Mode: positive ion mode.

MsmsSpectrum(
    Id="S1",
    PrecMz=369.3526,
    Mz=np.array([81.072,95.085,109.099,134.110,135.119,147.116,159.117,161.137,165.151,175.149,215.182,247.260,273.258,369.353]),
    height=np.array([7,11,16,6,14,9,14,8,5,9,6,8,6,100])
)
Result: Fragments: 159.117 C12H15+, 95.085 C7H11+. Ion formula C27H45+; adduct and structure open. Observed at 13.3 min.

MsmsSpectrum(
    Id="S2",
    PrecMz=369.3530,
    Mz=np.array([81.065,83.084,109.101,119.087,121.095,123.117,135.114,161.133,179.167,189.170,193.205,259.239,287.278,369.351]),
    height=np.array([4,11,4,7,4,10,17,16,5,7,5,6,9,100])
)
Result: Main product ions: 161.133 C12H17+, 123.117 C9H15+. Ion formula C27H45+; adduct and structure open. Observed at 13.3 min.

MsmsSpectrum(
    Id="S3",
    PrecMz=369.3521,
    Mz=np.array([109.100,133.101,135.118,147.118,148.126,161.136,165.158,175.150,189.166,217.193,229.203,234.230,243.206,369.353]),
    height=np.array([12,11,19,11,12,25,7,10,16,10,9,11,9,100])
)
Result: Ion formula C27H45+; adduct and structure open. Observed at 13.3 min.

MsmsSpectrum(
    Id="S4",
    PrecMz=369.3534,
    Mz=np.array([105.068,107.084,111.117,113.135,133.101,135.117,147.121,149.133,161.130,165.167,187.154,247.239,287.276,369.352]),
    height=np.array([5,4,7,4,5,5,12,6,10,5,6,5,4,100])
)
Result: Ion formula C27H45+; adduct and structure open. Observed at 13.3 min.

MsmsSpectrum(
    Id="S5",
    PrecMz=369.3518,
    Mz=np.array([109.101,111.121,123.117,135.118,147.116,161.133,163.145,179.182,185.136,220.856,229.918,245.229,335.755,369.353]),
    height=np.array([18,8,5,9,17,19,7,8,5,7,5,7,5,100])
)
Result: Fragment formulas: 161.133 C12H17+, 109.101 C8H13+. Ion formula C27H45+; adduct and structure open. Observed at 13.3 min.

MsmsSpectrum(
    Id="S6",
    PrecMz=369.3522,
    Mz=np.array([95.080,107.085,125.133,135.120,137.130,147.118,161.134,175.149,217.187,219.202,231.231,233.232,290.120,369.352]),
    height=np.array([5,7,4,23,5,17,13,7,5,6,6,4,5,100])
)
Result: Best ion formula, uncertain: C27H45+. Observed at 13.3 min.

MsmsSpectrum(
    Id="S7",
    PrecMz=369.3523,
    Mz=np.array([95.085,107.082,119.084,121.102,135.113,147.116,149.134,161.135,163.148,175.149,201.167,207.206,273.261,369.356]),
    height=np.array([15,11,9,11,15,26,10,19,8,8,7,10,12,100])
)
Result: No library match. Formula: undetermined. Fragments with one fitting formula: 163.148 C12H19+, 149.134 C11H17+, 121.102 C9H13+, 95.085 C7H11+. Observed at 13.3 min.

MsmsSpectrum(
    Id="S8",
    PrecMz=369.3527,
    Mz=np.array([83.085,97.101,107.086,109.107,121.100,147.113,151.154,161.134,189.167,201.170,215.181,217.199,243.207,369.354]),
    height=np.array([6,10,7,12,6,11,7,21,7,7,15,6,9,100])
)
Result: Ion formula C27H45+; adduct and structure open. Observed at 13.3 min.

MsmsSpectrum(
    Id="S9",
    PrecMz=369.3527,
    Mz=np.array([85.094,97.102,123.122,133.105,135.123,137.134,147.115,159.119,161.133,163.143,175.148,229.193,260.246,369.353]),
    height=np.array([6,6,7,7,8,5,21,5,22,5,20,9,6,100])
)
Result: Assigned ions: 175.148 C13H19+, 161.133 C12H17+. Ion formula C27H45+; adduct and structure open. Observed at 13.4 min.

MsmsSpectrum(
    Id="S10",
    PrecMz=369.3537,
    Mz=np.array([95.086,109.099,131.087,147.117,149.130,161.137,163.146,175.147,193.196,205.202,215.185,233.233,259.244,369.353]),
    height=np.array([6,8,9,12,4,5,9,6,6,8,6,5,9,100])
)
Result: Main product ions: 259.244 C19H31+, 147.117 C11H15+, 131.087 C10H11+. Ion formula C27H45+; adduct and structure open. Observed at 13.4 min.

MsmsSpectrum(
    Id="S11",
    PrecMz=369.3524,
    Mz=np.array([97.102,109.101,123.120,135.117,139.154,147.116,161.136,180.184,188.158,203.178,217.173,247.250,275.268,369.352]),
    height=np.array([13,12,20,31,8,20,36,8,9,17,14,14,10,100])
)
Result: Main product ions: 147.116 C11H15+, 135.117 C10H15+. Ion formula C27H45+; adduct and structure open. Observed at 13.4 min.

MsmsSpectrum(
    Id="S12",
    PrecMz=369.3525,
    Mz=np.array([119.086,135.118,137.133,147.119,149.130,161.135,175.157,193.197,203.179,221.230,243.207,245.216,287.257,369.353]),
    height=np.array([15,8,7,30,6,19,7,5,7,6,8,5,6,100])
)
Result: Ion formula C27H45+; adduct and structure open. Observed at 13.4 min.

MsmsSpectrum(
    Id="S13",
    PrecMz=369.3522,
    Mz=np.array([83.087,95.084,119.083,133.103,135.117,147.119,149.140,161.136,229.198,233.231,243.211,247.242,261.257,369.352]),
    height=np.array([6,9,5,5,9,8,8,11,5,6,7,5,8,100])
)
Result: Main product ions: 261.257 C19H33+, 243.211 C18H27+, 135.117 C10H15+. Best ion formula, uncertain: C27H45+. Observed at 13.4 min.

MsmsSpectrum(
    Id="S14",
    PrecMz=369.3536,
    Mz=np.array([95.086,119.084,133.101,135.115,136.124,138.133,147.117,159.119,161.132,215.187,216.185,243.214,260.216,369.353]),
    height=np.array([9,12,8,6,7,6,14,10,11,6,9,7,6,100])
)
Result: Assigned ions: 161.132 C12H17+, 147.117 C11H15+, 133.101 C10H13+, 95.086 C7H11+. Ion formula C27H45+; adduct and structure open. Observed at 13.4 min.

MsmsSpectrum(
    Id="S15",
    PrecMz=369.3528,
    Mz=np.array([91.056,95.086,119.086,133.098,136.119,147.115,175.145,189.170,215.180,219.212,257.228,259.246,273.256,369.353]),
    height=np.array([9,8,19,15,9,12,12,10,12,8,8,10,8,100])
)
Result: Peaks explained: 215.180 C16H23+, 119.086 C9H11+, 95.086 C7H11+. Tentatively Cholesterol, CC(C)CCCC(C)C1CCC2C3CC=C4CC(O)CCC4(C)C3CCC12C or a related isomer (C27H46O, [M+H-H2O]+). Observed at 13.4 min.

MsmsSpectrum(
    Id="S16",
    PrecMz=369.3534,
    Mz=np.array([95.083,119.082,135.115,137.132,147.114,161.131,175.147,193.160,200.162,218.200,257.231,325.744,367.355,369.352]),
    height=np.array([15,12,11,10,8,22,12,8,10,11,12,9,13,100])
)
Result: Best ion formula, uncertain: C27H45+. Observed at 13.4 min.

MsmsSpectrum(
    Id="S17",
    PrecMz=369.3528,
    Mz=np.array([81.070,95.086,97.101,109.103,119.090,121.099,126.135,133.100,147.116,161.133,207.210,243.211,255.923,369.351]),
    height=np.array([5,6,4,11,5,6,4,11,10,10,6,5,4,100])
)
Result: Ion formula C27H45+; adduct and structure open. Observed at 13.4 min.

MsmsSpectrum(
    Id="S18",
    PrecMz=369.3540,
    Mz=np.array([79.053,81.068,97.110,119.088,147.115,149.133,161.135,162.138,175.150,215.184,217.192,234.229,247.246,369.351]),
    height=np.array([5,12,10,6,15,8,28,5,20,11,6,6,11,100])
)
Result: Best ion formula, uncertain: C27H45+. Observed at 13.4 min.

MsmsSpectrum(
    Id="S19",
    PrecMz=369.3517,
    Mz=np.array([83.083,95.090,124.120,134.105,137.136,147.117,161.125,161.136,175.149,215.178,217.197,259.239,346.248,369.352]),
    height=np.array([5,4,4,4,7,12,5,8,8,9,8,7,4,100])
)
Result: Ion formula C27H45+; adduct and structure open. Observed at 13.5 min.

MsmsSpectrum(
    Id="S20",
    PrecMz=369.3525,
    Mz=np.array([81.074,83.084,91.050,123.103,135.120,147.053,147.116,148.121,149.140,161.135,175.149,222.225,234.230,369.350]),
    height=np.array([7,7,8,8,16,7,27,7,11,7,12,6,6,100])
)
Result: Best ion formula, uncertain: C27H45+. Observed at 13.5 min.

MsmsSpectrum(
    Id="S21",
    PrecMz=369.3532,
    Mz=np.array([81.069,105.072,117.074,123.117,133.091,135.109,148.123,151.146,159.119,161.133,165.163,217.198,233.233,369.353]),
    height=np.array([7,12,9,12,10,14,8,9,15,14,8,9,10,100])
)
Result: Ion formula C27H45+; adduct and structure open. This scan alone may not settle the call. Observed at 13.5 min.

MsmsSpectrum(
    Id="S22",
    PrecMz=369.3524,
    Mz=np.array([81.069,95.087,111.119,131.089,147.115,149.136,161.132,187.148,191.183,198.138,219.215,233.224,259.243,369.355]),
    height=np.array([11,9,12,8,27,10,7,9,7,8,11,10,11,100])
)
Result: Assigned ions: 259.243 C19H31+, 81.069 C6H9+. Best ion formula, uncertain: C27H45+. Observed at 13.5 min.

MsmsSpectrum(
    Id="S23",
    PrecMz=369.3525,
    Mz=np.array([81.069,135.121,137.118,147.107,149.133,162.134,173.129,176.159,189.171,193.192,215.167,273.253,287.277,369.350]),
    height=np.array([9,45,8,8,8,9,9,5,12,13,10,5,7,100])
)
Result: Best ion formula, uncertain: C27H45+. This scan alone may not settle the call. Observed at 13.5 min.

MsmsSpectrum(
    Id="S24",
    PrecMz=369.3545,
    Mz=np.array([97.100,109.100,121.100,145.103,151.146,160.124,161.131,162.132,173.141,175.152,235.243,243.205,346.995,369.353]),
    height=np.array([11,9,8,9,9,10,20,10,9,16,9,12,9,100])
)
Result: Best ion formula, uncertain: C27H45+. Observed at 13.5 min.

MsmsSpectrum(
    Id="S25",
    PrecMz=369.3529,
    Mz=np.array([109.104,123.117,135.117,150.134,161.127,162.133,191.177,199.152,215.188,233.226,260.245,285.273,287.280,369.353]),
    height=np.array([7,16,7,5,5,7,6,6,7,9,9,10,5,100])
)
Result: Best ion formula, uncertain: C27H45+. Observed at 13.5 min.

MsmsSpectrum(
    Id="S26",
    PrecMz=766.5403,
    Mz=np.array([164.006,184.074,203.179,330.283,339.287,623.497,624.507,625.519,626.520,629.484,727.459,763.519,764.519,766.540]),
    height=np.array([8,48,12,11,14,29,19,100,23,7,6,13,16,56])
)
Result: Ion formula C43H77NO8P+; adduct and structure open. Observed at 13.5 min.

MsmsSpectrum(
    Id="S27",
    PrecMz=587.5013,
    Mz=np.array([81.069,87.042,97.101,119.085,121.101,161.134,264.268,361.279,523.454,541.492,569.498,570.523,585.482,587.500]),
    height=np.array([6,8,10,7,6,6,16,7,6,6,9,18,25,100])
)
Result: Best ion formula, uncertain: C38H67O4+. This scan alone may not settle the call. Observed at 13.6 min.

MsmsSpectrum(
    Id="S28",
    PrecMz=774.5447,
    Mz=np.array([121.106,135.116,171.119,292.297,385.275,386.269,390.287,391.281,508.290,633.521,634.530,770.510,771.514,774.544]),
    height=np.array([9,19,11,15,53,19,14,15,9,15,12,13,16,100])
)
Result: Best ion formula, uncertain: C45H77NO7P+. Observed at 13.6 min.

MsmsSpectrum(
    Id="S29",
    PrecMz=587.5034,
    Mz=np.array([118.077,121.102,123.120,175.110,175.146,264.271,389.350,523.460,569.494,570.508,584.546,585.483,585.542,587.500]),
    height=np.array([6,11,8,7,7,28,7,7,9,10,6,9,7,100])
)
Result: Best ion formula, uncertain: C38H67O4+. This scan alone may not settle the call. Observed at 13.6 min.

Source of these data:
Organism: Mus musculus
Mass spectrometer: maXis
Preparation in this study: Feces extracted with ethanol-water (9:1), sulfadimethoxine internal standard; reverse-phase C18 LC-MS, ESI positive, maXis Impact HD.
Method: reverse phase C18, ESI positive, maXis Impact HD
Extract: ethanol-water (9:1)
Health: NASH, obesity, CD8KO
Time: 6 months
Strain: C57Bl/6
Material: feces
Genotype: Cd8a knockout
Treatment: high-fat diet
Antibiotics: none
Data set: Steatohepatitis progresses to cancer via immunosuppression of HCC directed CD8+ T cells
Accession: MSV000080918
